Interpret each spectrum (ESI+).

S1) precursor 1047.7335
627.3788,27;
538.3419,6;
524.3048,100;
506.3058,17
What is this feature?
Tentative composition C52H109N2O14P2+. This scan alone may not settle the call. Much of the strong signal is not assigned to this ion. Observed at 9.1 min.

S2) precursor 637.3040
637.3049,100 C33H51O8P2+ (precursor);
581.2422,54 C29H43O8P2+ (loss of C4H8);
525.1798,18 C25H35O8P2+;
469.1172,3 C21H27O8P2+;
449.1498,2;
393.0863,18 C15H23O8P2+;
337.0235,5 C11H15O8P2+;
184.0731,3;
147.1166,2
Identity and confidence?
Tentatively CC(C)(C)c1ccc(OP2(=O)OCC3(CO2)COP(=O)(Oc2ccc(C(C)(C)C)cc2C(C)(C)C)OC3)c(C(C)(C)C)c1 (C33H50O8P2, [M+H]+). This scan alone may not settle the call. Observed at 9.8 min.
Candidates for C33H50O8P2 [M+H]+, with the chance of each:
- CC(C)(C)c1ccc(OP2(=O)OCC3(CO2)COP(=O)(Oc2ccc(C(C)(C)C)cc2C(C)(C)C)OC3)c(C(C)(C)C)c1: 0.60
- something else: 0.40

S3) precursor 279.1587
149.0233,100 C8H5O3+;
109.1007,4;
95.0852,7 C7H11+
Annotation?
Tentatively Dibutyl phthalate, CCCCOC(=O)c1ccccc1C(=O)OCCCC or a related isomer (C16H22O4, [M+H]+). Class: Benzene and substituted derivatives. Observed at 8.5 min.
Candidates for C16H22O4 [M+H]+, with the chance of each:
- Dibutyl phthalate, CCCCOC(=O)c1ccccc1C(=O)OCCCC: 0.51
- Diisobutyl phthalate, CC(C)COC(=O)c1ccccc1C(=O)OCC(C)C: 0.07
- MEHP, CCCCC(CC)COC(=O)c1ccccc1C(=O)O: 0.05
- something else: 0.37

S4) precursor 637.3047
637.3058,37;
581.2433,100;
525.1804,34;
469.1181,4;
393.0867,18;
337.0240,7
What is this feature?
Neutral losses: C4H8 to 581.2433. Ranked ion formulas (unconfirmed): C29H49O15+, score 0.85. Top candidate: [M+H]+ of C29H48O15. Assuming C29H49O15+: fragments: 581.2433 C25H41O15+, 525.1804 C21H33O15+, 393.0867 C11H21O15+, 337.0240 C7H13O15+. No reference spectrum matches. Observed at 8.5 min.

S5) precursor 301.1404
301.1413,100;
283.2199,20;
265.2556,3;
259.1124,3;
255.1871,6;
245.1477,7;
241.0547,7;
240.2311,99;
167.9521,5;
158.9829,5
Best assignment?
The ion is C16H22NaO4+. This ion alone may not settle the call. Observed at 9.6 min.

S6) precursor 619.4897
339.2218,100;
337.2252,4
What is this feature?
Tentative composition C36H68NaO6+. This scan alone may not settle the call. Much of the strong signal is not assigned to this ion. Observed at 8.8 min.

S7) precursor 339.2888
339.2894,100 C21H39O3+ (precursor);
283.1692,33;
265.2523,15 C18H33O+ (loss of C3H6O2);
247.2421,8 C18H31+ (loss of C3H8O3);
149.1326,6 C11H17+;
135.1169,9 C10H15+;
121.1012,8 C9H13+;
109.1009,10 C8H13+;
97.1010,10 C7H13+;
95.0853,13 C7H11+
Identity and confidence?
The ion is C21H39O3+. Class: Glycerolipids. Observed at 10.0 min.

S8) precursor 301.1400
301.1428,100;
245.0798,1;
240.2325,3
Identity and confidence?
The ion is C16H22NaO4+. This scan alone may not settle the call. Observed at 8.8 min.

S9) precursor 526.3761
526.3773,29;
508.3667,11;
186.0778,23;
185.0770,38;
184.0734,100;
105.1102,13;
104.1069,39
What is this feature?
The ion is C26H55NO7P+. Class: Glycerophospholipids. What was isolated is the M+2 isotope of that ion. Observed at 9.0 min.

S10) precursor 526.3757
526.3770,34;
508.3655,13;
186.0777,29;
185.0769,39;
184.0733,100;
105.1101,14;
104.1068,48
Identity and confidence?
Tentative composition C26H55NO7P+. What was isolated is the M+2 isotope of that ion. Observed at 9.2 min.

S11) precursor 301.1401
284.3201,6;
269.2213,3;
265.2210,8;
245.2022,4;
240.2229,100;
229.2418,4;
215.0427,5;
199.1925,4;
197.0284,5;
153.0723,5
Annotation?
Tentative composition C16H22NaO4+. This scan alone may not settle the call. Observed at 8.6 min.

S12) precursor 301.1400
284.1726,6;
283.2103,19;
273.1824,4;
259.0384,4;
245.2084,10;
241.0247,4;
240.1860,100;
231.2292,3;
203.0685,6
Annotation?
The ion is C16H22NaO4+. This ion alone may not settle the call. Observed at 9.9 min.

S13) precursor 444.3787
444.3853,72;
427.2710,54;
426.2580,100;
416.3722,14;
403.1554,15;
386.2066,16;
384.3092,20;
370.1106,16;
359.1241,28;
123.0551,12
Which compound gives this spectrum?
Reads as siloxane background ion. This scan alone may not settle the call. Observed at 9.7 min.

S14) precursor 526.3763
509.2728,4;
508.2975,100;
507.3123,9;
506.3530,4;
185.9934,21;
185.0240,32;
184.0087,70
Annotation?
Tentative composition C26H55NO7P+. What was isolated is the M+2 isotope of that ion. Observed at 8.8 min.

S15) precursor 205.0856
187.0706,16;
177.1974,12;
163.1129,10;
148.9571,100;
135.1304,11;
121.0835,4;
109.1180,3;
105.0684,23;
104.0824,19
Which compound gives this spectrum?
Tentative composition C12H13O3+. This scan alone may not settle the call. Much of the strong signal is not assigned to this ion. Observed at 8.7 min.

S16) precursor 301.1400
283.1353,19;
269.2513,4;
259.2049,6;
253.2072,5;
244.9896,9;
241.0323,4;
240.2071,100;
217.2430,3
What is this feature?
The ion is C16H22NaO4+. This ion alone may not settle the call. Observed at 9.3 min.

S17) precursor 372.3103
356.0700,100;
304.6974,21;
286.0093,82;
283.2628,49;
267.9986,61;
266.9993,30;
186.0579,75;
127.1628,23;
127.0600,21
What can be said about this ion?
Tentative composition C21H42NO4+. This scan alone may not settle the call. Observed at 8.6 min.

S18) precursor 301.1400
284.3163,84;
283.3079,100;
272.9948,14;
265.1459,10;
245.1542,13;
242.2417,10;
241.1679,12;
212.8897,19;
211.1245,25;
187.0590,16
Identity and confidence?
Tentative composition C16H22NaO4+. This scan alone may not settle the call. Observed at 8.8 min.

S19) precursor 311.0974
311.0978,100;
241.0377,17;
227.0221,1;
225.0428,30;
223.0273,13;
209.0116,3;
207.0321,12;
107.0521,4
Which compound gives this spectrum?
Reads as siloxane background ion. Observed at 8.4 min.

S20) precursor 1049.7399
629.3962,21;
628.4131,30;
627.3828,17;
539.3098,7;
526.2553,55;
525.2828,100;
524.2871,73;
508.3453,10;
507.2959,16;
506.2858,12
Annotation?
Tentative composition C52H109N2O14P2+. What was isolated is the M+2 isotope of that ion. Observed at 9.1 min.

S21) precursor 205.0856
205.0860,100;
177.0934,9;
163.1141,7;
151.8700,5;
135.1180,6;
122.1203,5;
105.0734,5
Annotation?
Tentative composition C12H13O3+. This scan alone may not settle the call. Observed at 9.9 min.

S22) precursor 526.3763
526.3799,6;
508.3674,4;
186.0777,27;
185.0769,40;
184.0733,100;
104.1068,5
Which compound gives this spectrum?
Tentative composition C26H55NO7P+. What was isolated is the M+2 isotope of that ion. Observed at 8.8 min.

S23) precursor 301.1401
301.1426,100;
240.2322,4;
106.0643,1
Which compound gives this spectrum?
Tentative composition C16H22NaO4+. This scan alone may not settle the call. Observed at 8.6 min.

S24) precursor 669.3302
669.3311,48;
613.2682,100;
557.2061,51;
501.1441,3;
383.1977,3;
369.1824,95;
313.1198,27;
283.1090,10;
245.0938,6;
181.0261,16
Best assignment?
Neutral losses: C4H8 to 613.2682. Ranked ion formulas (unconfirmed): C34H55O9P2+, score 0.30. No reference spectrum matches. Observed at 8.3 min.

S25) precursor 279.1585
149.0233,100 C8H5O3+;
95.0854,4 C7H11+
What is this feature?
Tentatively Dibutyl phthalate, CCCCOC(=O)c1ccccc1C(=O)OCCCC or a related isomer (C16H22O4, [M+H]+). Class: Benzene and substituted derivatives. Observed at 9.2 min.
Candidates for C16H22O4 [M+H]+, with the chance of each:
- Dibutyl phthalate, CCCCOC(=O)c1ccccc1C(=O)OCCCC: 0.52
- Diisobutyl phthalate, CC(C)COC(=O)c1ccccc1C(=O)OCC(C)C: 0.07
- MEHP, CCCCC(CC)COC(=O)c1ccccc1C(=O)O: 0.05
- something else: 0.36

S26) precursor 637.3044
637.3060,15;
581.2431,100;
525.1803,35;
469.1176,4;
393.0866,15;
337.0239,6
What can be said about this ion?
Neutral losses: C4H8 to 581.2431. Ranked ion formulas (unconfirmed): C29H49O15+, score 0.74. Top candidate: [M+H]+ of C29H48O15. Assuming C29H49O15+: fragment formulas: 581.2431 C25H41O15+, 525.1803 C21H33O15+, 393.0866 C11H21O15+, 337.0239 C7H13O15+. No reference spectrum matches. Observed at 8.7 min.

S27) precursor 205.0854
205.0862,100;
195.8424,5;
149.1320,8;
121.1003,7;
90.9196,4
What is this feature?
Tentative composition C12H13O3+. This scan alone may not settle the call. Observed at 9.3 min.

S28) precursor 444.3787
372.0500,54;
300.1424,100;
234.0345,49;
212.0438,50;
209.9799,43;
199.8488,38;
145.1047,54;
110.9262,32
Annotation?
Reads as siloxane background ion. This scan alone may not settle the call. Observed at 9.7 min.

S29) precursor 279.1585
279.1586,3 C16H23O4+ (precursor);
149.0232,100 C8H5O3+
Annotation?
Tentatively Dibutyl phthalate, CCCCOC(=O)c1ccccc1C(=O)OCCCC or a related isomer (C16H22O4, [M+H]+). Class: Benzene and substituted derivatives. Observed at 8.9 min.
Candidates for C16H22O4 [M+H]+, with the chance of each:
- Dibutyl phthalate, CCCCOC(=O)c1ccccc1C(=O)OCCCC: 0.52
- Diisobutyl phthalate, CC(C)COC(=O)c1ccccc1C(=O)OCC(C)C: 0.07
- MEHP, CCCCC(CC)COC(=O)c1ccccc1C(=O)O: 0.05
- something else: 0.36

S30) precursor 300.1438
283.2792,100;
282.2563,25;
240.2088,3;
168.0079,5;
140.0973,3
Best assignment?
Tentative composition C15H18N5O2+. This scan alone may not settle the call. Much of the strong signal is not assigned to this ion. Observed at 8.8 min.

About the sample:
MS platform: LTQ Velos ETD
Study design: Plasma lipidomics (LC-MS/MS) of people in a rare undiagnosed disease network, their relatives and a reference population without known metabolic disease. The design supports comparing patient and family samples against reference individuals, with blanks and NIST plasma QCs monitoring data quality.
Run type: pooled QC
Method: LC-MS/MS lipidomics positive mode
Study: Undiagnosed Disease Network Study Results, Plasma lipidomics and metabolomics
